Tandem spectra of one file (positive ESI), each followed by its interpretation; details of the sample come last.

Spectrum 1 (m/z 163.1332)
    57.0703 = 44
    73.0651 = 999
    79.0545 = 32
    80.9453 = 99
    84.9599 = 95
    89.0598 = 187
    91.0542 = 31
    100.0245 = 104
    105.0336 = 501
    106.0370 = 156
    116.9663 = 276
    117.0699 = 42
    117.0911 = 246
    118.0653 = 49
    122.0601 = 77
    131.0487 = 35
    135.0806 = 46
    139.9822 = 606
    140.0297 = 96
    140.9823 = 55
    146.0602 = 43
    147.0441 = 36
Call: Likely Diethylene glycol diethyl ether, CCOCCOCCOCC (C8H18O3, [M+H]+). Much of the strong signal is not assigned to this ion. RT = 2.3 min

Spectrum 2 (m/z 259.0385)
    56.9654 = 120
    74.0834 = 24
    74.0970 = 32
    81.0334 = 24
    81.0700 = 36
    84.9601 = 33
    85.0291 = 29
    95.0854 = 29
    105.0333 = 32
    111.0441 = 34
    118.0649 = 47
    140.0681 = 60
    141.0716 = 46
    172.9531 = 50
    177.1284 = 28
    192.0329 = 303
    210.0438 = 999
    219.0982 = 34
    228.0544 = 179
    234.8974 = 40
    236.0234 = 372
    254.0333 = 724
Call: Likely metal adduct ion. Estimated probability 0.66. RT = 2.4 min

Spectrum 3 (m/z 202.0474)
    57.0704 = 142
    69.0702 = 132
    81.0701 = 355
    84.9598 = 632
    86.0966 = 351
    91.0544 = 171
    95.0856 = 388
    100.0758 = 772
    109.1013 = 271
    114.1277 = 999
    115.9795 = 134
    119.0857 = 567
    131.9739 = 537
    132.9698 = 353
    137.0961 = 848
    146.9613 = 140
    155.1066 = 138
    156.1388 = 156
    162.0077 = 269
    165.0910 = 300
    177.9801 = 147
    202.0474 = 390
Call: Small ions: 91.0544 C7H7+. Commonly read as 91.0544 (benzyl or tropylium), though other structures fit. RT = 2.4 min

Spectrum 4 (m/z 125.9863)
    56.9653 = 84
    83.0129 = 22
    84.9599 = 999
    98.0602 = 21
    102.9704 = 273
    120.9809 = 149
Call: Reads as calcium adduct ion (CaC3H4NO2+). Estimated probability 0.65. RT = 2.4 min

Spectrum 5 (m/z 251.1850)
    56.9653 = 31
    57.0340 = 57 <C3H5O+>
    59.0497 = 999 <C3H7O+>
    84.9600 = 37
    117.0911 = 159 <C6H13O2+>
    175.1325 = 24
    187.0014 = 33
    191.1062 = 24
    196.0061 = 27
    209.1171 = 179
    210.9510 = 25
Call: Tentatively Tetrapropylene glycol, CC(O)COC(C)COC(C)COC(C)CO (C12H26O5, [M+H]+). Class: Organooxygen compounds. Estimated probability 0.53. RT = 2.4 min.
Structure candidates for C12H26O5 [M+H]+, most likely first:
  Tetrapropylene glycol, CC(O)COC(C)COC(C)COC(C)CO, p=0.53
  3-[3-[3-(3-hydroxypropoxy)propoxy]propoxy]propan-1-ol, OCCCOCCCOCCCOCCCO, p=0.04
  something else, p=0.43

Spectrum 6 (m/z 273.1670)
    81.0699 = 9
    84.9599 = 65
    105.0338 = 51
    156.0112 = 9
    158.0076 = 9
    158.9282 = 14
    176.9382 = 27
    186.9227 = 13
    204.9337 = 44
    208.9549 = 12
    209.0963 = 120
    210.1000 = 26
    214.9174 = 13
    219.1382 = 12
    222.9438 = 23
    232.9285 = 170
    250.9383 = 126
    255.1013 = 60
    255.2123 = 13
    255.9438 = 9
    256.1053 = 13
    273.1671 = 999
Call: The ion is C12H26NaO5+. This ion alone may not settle the call. RT = 2.3 min

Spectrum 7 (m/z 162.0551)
    73.0652 = 73
    80.9452 = 32
    84.9599 = 231
    89.0598 = 20
    102.9703 = 58
    105.0336 = 999 <C7H5O+ loss of C2H3NO>
    106.0369 = 42
    116.9661 = 91
    118.0651 = 99 <C8H8N+ loss of CO2>
    119.0305 = 21
    120.9807 = 33
    134.0601 = 57 <C8H8NO+ loss of CO>
    138.9857 = 35
    139.9822 = 232
    140.0298 = 33
    143.9971 = 25
    144.0445 = 26
    162.0551 = 180 <C9H8NO2+ precursor>
Call: Ion formula probably C9H8NO2+. Estimated probability 0.90. RT = 2.3 min.
Structure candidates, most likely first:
  Hippuric acid, O=C(O)CNC(=O)c1ccccc1 as [M+H-H2O]+, p=0.30
  2-phenyloxazol-5(4H)-one, O=C1CN=C(c2ccccc2)O1 as [M+H]+, p=0.03
  something else, p=0.67

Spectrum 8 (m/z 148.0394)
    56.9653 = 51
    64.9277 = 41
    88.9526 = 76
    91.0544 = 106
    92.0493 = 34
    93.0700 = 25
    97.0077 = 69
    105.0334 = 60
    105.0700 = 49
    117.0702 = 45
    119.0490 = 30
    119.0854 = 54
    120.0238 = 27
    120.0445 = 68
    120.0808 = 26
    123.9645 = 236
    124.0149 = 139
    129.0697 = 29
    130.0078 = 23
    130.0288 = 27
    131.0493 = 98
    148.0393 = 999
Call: The ion is C8H6NO2+. This scan alone may not settle the call. RT = 2.4 min

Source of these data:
MS platform: Q Exactive
Method: C18 positive ESI, Q Exactive
Run type: blank
Data set: Amerindians UrbanizationGradient
